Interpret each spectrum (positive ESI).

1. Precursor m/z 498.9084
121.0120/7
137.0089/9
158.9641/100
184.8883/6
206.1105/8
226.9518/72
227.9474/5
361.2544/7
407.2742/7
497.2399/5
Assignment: Likely inorganic or metal-containing ion. It comes off at 2311 s.

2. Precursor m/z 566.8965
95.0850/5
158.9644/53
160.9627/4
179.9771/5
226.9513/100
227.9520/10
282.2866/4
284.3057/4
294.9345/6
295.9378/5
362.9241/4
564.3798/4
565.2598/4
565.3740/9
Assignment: Likely inorganic or metal-containing ion. It comes off at 2312 s.

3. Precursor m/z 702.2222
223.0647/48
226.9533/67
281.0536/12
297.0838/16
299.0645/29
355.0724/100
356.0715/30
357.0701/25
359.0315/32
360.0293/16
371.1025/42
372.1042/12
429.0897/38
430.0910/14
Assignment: Candidate ion formulas, none certain: C37H36NO13+, score 0.13. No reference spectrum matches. It comes off at 2313 s.

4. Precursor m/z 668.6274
138.0546/4
221.0862/8
226.9530/11
264.2674/5 (C18H34N+)
283.2643/100 (C18H35O2+)
284.2682/21
285.0061/4
311.2954/95 (C20H39O2+)
312.2991/25
313.3054/4
341.0215/4
359.0286/11
361.0296/5
668.6214/33 (C41H82NO5+ precursor)
Assignment: Ion formula probably C41H82NO5+. It comes off at 2314 s.

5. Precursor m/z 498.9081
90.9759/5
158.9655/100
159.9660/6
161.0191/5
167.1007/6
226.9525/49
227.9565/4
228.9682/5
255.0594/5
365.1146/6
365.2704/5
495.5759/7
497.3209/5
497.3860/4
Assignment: Likely inorganic or metal-containing ion. It comes off at 2314 s.

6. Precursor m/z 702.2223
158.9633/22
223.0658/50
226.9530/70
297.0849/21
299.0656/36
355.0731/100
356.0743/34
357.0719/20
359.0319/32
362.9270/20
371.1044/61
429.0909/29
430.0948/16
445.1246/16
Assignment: Likely siloxane background ion. It comes off at 2315 s.

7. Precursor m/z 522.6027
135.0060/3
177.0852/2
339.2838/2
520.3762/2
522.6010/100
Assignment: Ion formula probably C36H76N+. It comes off at 2315 s.

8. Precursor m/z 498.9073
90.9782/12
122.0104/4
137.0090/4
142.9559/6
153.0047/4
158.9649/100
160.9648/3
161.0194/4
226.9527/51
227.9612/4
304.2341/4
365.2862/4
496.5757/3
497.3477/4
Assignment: Likely inorganic or metal-containing ion. It comes off at 2315 s.

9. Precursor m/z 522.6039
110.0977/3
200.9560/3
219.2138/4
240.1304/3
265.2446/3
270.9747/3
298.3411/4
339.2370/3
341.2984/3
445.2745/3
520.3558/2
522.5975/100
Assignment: Ion formula probably C36H76N+. A better scan would help confirm this. It comes off at 2317 s.

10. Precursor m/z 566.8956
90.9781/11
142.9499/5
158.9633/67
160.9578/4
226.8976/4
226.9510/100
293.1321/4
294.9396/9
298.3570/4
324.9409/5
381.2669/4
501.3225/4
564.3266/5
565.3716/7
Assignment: Likely inorganic or metal-containing ion. It comes off at 2318 s.

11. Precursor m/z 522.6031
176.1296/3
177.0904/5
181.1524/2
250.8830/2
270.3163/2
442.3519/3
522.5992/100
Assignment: Ion formula probably C36H76N+. A better scan would help confirm this. It comes off at 2318 s.

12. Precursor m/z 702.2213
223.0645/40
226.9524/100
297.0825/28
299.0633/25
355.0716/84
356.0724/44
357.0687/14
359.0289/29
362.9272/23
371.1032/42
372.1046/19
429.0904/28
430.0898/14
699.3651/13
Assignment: Likely siloxane background ion. It comes off at 2319 s.

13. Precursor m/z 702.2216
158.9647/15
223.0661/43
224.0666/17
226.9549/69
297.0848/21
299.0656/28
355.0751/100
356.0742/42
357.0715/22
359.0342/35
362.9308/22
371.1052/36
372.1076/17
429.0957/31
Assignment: Likely siloxane background ion. It comes off at 2321 s.

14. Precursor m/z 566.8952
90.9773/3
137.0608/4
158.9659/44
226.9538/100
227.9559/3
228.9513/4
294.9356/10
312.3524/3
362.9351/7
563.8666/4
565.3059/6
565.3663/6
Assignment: Likely inorganic or metal-containing ion. It comes off at 2321 s.

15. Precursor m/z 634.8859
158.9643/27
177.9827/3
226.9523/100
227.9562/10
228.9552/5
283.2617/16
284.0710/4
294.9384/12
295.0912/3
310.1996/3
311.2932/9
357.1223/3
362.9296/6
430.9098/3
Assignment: Likely inorganic or metal-containing ion. It comes off at 2322 s.

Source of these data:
Organism or sample type: Pseudomonas aeruginosa
Acquired on: maXis
Preparation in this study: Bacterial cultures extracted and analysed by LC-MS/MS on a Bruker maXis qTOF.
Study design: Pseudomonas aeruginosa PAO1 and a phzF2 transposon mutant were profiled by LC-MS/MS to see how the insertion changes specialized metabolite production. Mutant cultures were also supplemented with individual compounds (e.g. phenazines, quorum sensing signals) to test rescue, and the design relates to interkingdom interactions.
Genotype: phzF2 transposon insertion mutant
Strain: PAO1 phzF2 transposon mutant
Treatment: pyocyanin
Dataset: Paeruginosa PAO1 - PhzF2 metabolomics
